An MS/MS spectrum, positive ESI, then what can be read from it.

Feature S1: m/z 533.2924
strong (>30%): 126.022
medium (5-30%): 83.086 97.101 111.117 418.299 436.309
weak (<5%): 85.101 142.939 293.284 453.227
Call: Low-mass fragments fit 111.117 C8H15+, 97.101 C7H13+, 83.086 C6H11+. RT 3.9 min.

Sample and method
Organism or sample type: Tunicata
Acquired on: 6545 Q-TOF LC/MS
Preparation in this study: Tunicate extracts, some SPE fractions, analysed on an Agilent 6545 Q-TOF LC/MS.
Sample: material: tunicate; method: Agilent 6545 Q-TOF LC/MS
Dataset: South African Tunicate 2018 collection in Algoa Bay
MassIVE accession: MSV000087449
